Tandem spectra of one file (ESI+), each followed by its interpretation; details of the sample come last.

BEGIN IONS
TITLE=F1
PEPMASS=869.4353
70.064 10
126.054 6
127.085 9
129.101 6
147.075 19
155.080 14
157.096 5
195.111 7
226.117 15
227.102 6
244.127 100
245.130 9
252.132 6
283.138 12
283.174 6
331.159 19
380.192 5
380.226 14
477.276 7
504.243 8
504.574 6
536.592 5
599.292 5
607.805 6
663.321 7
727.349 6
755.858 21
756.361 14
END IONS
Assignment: By mass alone: 147.075 C5H11N2O3+, 70.064 C4H8N+. No confident formula. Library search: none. Elutes at 2.8 min.

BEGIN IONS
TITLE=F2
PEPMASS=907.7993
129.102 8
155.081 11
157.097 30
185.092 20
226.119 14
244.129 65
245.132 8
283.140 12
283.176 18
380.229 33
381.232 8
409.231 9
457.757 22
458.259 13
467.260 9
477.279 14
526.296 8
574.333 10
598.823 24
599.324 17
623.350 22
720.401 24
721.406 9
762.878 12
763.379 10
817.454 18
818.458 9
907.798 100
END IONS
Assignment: No confident formula. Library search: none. Elutes at 2.8 min.

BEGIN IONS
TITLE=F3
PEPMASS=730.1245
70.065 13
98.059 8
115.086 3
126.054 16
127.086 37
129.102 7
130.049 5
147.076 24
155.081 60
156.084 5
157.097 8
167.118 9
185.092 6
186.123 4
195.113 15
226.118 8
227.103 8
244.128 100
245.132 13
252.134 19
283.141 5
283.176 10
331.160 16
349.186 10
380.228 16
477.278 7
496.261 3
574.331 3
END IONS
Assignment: By mass alone: 147.076 C5H11N2O3+, 130.049 C5H8NO3+, 70.065 C4H8N+. No confident formula. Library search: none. Elutes at 2.8 min.

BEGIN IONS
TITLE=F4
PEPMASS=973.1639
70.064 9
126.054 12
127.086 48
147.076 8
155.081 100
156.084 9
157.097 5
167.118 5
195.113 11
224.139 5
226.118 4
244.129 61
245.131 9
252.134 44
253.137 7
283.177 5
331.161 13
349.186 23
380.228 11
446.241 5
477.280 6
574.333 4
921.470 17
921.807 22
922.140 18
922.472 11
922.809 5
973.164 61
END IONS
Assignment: By mass alone: 147.076 C5H11N2O3+, 70.064 C4H8N+. No confident formula. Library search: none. Elutes at 2.8 min.

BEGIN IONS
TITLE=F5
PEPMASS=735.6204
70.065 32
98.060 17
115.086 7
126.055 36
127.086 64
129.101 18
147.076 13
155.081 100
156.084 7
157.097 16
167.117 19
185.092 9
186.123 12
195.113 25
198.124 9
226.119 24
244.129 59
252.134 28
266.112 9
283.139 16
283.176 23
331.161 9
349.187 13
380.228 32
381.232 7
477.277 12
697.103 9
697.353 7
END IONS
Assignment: By mass alone: 115.086 C5H11N2O+, 70.065 C4H8N+. Often a marker: 70.065 (proline immonium); isomers are possible. No confident formula. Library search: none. Elutes at 2.8 min.

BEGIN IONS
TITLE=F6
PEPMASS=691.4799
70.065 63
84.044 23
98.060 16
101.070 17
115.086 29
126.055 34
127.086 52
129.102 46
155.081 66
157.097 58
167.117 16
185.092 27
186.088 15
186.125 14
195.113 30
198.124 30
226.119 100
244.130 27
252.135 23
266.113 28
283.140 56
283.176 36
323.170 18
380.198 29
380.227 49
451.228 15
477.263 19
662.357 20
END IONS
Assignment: By mass alone: 115.086 C5H11N2O+, 101.070 C4H9N2O+, 84.044 C4H6NO+, 70.065 C4H8N+. Often a marker: 84.044 (glutamate or glutamine fragment), 70.065 (proline immonium); isomers are possible. No confident formula. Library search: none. Elutes at 2.9 min.

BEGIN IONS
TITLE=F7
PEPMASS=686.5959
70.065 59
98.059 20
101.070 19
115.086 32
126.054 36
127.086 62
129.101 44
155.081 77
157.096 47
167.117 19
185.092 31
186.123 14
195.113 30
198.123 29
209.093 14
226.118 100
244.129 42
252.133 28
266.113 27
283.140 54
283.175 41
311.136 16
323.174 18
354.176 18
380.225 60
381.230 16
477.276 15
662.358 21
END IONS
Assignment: By mass alone: 115.086 C5H11N2O+, 101.070 C4H9N2O+, 70.065 C4H8N+. Often a marker: 70.065 (proline immonium); isomers are possible. No confident formula. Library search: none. Elutes at 2.9 min.

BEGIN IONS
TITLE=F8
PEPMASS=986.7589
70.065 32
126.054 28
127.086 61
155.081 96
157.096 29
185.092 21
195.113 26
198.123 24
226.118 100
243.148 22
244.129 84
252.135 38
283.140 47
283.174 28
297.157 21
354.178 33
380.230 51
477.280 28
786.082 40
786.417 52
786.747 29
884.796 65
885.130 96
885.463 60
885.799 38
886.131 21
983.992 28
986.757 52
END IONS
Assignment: By mass alone: 70.065 C4H8N+. Often a marker: 70.065 (proline immonium); isomers are possible. No confident formula. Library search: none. Elutes at 2.9 min.

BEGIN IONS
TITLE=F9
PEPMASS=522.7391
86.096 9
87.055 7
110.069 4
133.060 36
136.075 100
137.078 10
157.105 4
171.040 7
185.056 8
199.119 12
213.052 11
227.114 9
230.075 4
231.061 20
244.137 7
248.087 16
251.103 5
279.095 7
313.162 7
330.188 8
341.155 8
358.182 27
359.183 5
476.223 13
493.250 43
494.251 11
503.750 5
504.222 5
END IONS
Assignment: By mass alone: 87.055 C3H7N2O+, 86.096 C5H12N+. No confident formula. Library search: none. Elutes at 2.9 min.

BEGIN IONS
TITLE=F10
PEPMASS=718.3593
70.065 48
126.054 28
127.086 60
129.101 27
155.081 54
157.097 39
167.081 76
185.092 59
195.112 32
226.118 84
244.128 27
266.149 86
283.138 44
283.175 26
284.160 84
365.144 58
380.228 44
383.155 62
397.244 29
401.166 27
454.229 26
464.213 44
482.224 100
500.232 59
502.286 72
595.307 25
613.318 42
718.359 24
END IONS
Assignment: Likely formula C30H51N7O13 ([M+H]+, ion C30H52N7O13+). Estimated probability 0.71. Elutes at 2.9 min.
Peak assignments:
- 70.065 C4H8N+
- 127.086 C6H11N2O+
- 129.101 C6H13N2O+
- 157.097 C7H13N2O2+
- 167.081 C8H11N2O2+
- 185.092 C8H13N2O3+
- 226.118 C10H16N3O3+
- 244.128 C10H18N3O4+
- 266.149 C13H20N3O3+
- 613.318 C27H45N6O10+
- 718.359 precursor

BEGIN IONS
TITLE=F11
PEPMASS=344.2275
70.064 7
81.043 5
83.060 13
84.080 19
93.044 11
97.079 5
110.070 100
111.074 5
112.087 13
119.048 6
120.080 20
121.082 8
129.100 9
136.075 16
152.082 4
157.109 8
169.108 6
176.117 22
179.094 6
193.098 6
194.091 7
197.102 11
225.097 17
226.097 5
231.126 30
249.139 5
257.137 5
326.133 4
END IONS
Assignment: The ion is C14H34NO8+. This scan alone may not settle the call. Some main peaks are unassigned, so the spectrum may be mixed. Elutes at 2.9 min.

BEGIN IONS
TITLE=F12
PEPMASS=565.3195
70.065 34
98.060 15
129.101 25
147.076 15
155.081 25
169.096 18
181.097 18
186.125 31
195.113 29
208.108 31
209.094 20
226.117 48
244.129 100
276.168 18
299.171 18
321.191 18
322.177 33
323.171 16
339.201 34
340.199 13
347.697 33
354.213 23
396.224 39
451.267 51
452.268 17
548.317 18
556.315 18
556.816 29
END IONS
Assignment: By mass alone: 70.065 C4H8N+. Often a marker: 70.065 (proline immonium); isomers are possible. No confident formula. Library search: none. Elutes at 2.9 min.

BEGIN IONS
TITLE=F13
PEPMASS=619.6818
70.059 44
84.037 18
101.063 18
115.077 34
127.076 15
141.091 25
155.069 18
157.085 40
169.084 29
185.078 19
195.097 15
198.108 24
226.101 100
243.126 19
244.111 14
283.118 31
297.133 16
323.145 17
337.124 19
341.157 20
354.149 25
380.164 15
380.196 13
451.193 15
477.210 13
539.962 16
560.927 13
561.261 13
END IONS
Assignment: By mass alone: 127.076 C7H11O2+. No confident formula. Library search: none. Elutes at 2.9 min.

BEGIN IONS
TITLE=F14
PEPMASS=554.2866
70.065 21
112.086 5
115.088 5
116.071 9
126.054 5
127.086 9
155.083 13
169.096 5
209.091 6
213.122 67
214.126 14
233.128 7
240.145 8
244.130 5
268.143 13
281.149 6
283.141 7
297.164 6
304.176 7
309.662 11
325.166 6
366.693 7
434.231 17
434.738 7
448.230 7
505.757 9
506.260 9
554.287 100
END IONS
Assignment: By mass alone: 116.071 C5H10NO2+, 112.086 C5H10N3+, 70.065 C4H8N+. Often a marker: 70.065 (proline immonium); isomers are possible. No confident formula. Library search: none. Elutes at 3.0 min.

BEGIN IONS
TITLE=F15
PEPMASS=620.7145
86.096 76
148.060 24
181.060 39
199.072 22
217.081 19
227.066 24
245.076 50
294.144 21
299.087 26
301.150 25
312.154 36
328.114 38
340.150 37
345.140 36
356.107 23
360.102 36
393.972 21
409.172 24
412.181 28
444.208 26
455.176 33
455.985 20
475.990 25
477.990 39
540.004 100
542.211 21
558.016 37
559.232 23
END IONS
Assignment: By mass alone: 86.096 C5H12N+. Often a marker: 86.096 (leucine or isoleucine immonium); isomers are possible. No confident formula. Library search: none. Elutes at 3.0 min.

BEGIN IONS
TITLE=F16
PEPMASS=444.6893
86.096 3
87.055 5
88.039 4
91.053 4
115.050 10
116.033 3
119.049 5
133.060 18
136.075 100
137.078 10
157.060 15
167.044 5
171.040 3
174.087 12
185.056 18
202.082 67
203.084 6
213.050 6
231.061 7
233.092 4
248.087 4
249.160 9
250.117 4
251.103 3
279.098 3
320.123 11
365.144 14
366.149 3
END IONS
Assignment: By mass alone: 157.060 C6H9N2O3+, 115.050 C4H7N2O2+. No confident formula. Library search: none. Elutes at 3.0 min.

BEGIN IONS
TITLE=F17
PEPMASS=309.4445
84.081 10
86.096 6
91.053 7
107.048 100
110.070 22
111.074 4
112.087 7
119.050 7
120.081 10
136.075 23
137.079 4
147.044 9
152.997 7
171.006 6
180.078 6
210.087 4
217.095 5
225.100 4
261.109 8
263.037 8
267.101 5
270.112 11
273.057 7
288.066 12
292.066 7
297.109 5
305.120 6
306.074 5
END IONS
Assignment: By mass alone: 86.096 C5H12N+, 84.081 C5H10N+. No confident formula. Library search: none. Elutes at 3.1 min.

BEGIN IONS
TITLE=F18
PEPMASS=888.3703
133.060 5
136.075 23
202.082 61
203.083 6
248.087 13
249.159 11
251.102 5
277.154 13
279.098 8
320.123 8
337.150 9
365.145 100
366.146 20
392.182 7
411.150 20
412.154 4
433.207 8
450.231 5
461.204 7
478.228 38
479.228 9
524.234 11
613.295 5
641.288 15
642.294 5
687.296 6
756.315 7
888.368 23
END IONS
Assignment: Likely formula C39H53N9O15 ([M+H]+, ion C39H54N9O15+). Estimated probability 0.83. Elutes at 3.1 min.
Ranked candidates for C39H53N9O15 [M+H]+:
- CC(C)CC(NC(=O)C(Cc1ccc(O)cc1)NC(=O)C(CC(N)=O)NC(=O)C(N)CO)C(=O)NC(Cc1ccc(O)cc1)C(=O)NC(CC(=O)O)C(=O)NC(CC(N)=O)C(=O)O (in silico), p=15%
- not listed, p=85%
Peak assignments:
- 133.060 C4H9N2O3+
- 136.075 C8H10NO+
- 249.159 C14H21N2O2+
- 277.154 C15H21N2O3+
- 888.368 precursor

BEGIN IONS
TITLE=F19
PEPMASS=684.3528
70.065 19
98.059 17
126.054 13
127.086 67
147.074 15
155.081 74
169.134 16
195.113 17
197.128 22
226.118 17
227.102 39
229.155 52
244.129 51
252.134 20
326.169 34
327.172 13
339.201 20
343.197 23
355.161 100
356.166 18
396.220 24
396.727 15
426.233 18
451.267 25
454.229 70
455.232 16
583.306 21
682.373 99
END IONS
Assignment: By mass alone: 70.065 C4H8N+. Often a marker: 70.065 (proline immonium); isomers are possible. No confident formula. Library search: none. Elutes at 3.1 min.

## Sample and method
Organism: Homo sapiens
MS platform: maXis
Preparation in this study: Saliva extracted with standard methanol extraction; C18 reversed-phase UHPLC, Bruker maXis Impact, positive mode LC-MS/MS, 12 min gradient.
Run details: extract: methanol; material: saliva; time: time point 4
Data set: SEED - Saliva Metabolomics
